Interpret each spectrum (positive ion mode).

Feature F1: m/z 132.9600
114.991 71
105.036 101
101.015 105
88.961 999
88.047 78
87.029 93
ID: Reads as inorganic or metal-containing ion. A better scan would help confirm this. (p = 0.78). Retention time: 1.1 min.

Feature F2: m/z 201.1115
183.103 999 C10H15O3+
169.024 180
147.064 73 C6H11O4+
129.087 993
111.081 321 C7H11O+
101.112 45
ID: Tentative composition C10H17O4+. A better scan would help confirm this. (p = 0.67). Retention time: 1.1 min.

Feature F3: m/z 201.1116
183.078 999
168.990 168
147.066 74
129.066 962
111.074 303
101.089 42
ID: Tentative composition C10H17O4+. A better scan would help confirm this. Much of the strong signal is not assigned to this ion. Retention time: 1.0 min.

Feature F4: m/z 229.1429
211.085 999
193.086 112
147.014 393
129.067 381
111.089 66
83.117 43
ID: Tentative composition C12H21O4+. A better scan would help confirm this. Much of the strong signal is not assigned to this ion. Retention time: 1.0 min.

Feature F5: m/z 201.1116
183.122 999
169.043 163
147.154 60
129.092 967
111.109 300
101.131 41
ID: Tentative composition C10H17O4+. A better scan would help confirm this. Much of the strong signal is not assigned to this ion. Retention time: 1.1 min.

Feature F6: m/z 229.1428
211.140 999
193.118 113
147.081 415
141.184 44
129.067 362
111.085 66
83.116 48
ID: Tentative composition C12H21O4+. A better scan would help confirm this. Much of the strong signal is not assigned to this ion. Retention time: 1.1 min.

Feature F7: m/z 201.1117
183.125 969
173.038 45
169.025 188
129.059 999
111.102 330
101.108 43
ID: Tentative composition C10H17O4+. A better scan would help confirm this. Much of the strong signal is not assigned to this ion. Retention time: 1.0 min.

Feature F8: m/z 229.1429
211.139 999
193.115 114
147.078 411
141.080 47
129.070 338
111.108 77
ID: Tentative composition C12H21O4+. A better scan would help confirm this. Much of the strong signal is not assigned to this ion. Retention time: 1.0 min.

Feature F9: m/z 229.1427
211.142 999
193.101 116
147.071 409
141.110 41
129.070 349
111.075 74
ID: Tentative composition C12H21O4+. A better scan would help confirm this. Much of the strong signal is not assigned to this ion. Retention time: 1.1 min.

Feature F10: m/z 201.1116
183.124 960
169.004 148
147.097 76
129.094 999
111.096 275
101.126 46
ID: Tentative composition C10H17O4+. A better scan would help confirm this. Much of the strong signal is not assigned to this ion. Retention time: 1.0 min.

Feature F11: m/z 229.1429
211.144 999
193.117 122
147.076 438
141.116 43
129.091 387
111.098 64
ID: Tentative composition C12H21O4+. A better scan would help confirm this. Much of the strong signal is not assigned to this ion. Retention time: 1.1 min.

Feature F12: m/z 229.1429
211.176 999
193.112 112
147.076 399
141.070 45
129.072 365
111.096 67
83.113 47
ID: Tentative composition C12H21O4+. A better scan would help confirm this. Much of the strong signal is not assigned to this ion. Retention time: 1.0 min.

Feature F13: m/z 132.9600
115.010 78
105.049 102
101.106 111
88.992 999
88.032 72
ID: Reads as inorganic or metal-containing ion. A better scan would help confirm this. (p = 0.78). Retention time: 1.1 min.

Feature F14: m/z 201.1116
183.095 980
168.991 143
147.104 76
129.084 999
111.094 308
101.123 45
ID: Tentative composition C10H17O4+. A better scan would help confirm this. Much of the strong signal is not assigned to this ion. Retention time: 1.1 min.

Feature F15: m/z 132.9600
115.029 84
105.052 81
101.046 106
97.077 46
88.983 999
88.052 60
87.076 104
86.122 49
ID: Reads as inorganic or metal-containing ion. A better scan would help confirm this. (p = 0.78). Retention time: 1.1 min.

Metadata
Source: Homo sapiens
Mass spectrometer: LTQ Orbitrap Velos (Thermo Scientific)
Preparation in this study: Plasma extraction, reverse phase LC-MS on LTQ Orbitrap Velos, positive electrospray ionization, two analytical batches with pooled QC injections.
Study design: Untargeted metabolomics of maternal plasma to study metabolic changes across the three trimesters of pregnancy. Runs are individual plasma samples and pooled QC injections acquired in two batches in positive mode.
Material: maternal plasma
Data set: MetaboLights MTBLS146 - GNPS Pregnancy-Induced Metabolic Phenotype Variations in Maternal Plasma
Tags: Homo sapiens
Accession: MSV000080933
